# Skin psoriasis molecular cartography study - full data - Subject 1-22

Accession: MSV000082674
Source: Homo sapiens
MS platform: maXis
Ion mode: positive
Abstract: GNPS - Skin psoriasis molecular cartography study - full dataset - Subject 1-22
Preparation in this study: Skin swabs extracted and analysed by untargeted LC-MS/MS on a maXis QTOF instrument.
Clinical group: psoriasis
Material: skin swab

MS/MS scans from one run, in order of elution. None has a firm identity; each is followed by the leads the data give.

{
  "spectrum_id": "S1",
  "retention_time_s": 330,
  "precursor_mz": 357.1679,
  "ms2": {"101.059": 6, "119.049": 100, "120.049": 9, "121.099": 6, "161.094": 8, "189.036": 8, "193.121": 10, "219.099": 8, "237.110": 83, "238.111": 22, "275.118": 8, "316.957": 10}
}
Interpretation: Best ion formula, uncertain: C21H25O5+. A better scan would help confirm this.

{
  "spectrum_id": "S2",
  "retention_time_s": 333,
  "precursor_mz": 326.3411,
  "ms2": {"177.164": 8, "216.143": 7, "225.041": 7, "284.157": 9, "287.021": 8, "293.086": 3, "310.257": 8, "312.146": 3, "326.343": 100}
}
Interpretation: Best ion formula, uncertain: C21H44NO+. A better scan would help confirm this.

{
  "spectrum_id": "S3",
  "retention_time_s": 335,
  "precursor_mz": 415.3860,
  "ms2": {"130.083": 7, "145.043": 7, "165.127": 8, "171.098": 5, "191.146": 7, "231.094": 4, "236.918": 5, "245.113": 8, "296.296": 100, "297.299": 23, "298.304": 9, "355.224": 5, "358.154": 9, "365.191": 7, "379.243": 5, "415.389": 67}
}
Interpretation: Best ion formula, uncertain: C24H51N2O3+. A better scan would help confirm this.
Ranked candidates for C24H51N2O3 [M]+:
CCCCCCCCCCCCCCCC(=O)NCCC[N+](C)(C)CC(O)CO, p=0.49
not listed, p=0.51

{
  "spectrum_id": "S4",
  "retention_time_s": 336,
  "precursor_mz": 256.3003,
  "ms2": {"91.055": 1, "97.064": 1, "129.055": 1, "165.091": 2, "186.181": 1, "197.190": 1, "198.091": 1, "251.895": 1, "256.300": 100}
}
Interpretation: Best ion formula, uncertain: C17H38N+. A better scan would help confirm this.

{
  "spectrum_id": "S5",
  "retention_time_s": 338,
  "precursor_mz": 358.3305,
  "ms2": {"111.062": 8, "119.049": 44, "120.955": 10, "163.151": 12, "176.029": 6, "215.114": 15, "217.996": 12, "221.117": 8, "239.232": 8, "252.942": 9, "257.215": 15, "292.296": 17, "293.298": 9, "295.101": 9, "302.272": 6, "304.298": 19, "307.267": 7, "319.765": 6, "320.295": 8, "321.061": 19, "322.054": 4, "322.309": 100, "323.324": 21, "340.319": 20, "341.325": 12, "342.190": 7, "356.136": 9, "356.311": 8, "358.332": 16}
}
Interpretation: Losses from the precursor: H2O to 340.319, 2 H2O to 322.309, 3 H2O to 304.298. Fragment formulas: 340.319 C21H42NO2+, 322.309 C21H40NO+, 304.298 C21H38N+. Composition C21H44NO3+; not identified further.

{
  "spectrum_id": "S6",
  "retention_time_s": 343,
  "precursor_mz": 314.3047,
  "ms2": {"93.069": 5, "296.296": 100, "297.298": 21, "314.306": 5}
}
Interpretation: Losses from the precursor: H2O to 296.296. Composition C19H40NO2+; not identified further. A better scan would help confirm this.

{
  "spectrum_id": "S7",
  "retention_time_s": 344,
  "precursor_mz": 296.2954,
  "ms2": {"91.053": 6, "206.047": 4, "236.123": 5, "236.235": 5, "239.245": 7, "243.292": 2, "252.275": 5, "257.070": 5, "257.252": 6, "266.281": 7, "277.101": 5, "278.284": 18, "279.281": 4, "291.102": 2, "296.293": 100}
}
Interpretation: Losses from the precursor: H2O to 278.284. Best ion formula, uncertain: C19H38NO+.

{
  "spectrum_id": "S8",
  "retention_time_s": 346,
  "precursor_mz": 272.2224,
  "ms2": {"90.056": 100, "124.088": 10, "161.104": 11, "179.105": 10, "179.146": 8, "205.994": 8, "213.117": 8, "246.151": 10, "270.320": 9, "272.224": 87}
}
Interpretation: [M+H]+ of C15H29NO3; a weak lead is N-Dodecanoyl-N-methylglycine, CCCCCCCCCCCC(=O)N(C)CC(=O)O or something close to it.
Ranked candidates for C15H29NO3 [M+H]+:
N-Dodecanoyl-N-methylglycine, CCCCCCCCCCCC(=O)N(C)CC(=O)O, p=0.52
not listed, p=0.48

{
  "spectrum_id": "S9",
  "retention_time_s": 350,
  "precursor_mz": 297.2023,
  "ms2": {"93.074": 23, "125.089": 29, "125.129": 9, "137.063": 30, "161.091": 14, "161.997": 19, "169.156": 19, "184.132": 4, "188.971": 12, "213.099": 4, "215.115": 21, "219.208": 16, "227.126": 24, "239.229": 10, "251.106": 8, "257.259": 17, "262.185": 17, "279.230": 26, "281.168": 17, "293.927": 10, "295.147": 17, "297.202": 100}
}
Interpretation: Composition C15H30NaO4+; not identified further. Another ion of the same compound would help confirm this.

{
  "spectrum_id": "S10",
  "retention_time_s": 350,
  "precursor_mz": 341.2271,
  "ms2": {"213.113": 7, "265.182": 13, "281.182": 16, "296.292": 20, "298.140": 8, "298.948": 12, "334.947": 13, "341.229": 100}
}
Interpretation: Best ion formula, uncertain: C17H34NaO5+. Another ion of the same compound would help confirm this.

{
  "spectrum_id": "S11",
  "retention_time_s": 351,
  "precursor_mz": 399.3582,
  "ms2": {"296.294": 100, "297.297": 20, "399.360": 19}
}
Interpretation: Likely pendecamaine, CCCCCCCCCCCCCCCC(=O)NCCC[N+](C)(C)CC(=O)[O-] or a close isomer (C23H46N2O3, [M+H]+).
Ranked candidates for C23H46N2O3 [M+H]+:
pendecamaine, CCCCCCCCCCCCCCCC(=O)NCCC[N+](C)(C)CC(=O)[O-], p=0.80
not listed, p=0.20

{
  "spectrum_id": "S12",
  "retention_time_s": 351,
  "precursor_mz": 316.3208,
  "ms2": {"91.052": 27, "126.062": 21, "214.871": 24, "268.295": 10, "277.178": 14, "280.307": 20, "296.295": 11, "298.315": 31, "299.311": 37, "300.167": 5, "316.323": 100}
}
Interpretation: Best ion formula, uncertain: C19H42NO2+. Much of the strong signal is not assigned to this ion.

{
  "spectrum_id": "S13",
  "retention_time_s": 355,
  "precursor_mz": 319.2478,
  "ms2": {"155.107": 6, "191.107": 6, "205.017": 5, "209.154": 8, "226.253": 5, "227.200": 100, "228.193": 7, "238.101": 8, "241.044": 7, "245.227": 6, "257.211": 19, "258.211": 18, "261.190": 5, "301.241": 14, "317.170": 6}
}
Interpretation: Fragments: 257.211 C15H29O3+, 227.200 C14H27O2+, 155.107 C9H15O2+. Best ion formula, uncertain: C17H35O5+.
Ranked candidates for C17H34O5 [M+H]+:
[2-hydroxy-3-(2-hydroxyethoxy)propyl] dodecanoate, CCCCCCCCCCCC(=O)OCC(O)COCCO, p=0.17
CCCCCC(O)C1CC(OCC(O)CO)C(C(C)(C)C)O1, p=0.12
CCCCCC1OC(C(O)C(C)(C)C)CC1OCC(O)CO, p=0.09
not listed, p=0.62

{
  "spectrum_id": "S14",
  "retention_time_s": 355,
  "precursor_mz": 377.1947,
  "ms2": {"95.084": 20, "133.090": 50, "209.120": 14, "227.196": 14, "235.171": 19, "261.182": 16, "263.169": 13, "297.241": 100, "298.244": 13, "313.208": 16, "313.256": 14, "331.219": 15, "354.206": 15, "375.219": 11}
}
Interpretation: Likely formula C16H34O6S ([M+Na]+, ion C16H34NaO6S+). A better scan would help confirm this.
Ranked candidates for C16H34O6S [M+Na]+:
2-(2-dodecoxyethoxy)ethyl hydrogen sulfate, CCCCCCCCCCCCOCCOCCOS(=O)(=O)O, p=0.42
not listed, p=0.58

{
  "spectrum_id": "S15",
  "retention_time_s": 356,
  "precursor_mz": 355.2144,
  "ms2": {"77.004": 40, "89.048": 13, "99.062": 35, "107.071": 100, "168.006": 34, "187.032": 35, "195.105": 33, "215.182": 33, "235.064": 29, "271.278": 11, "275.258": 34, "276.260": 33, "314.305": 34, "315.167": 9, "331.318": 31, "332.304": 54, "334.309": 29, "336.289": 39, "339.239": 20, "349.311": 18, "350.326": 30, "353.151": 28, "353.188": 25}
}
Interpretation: Losses from the precursor: SO3 to 275.258. Best ion formula, uncertain: C16H35O6S+. A better scan would help confirm this. Much of the strong signal is not assigned to this ion.
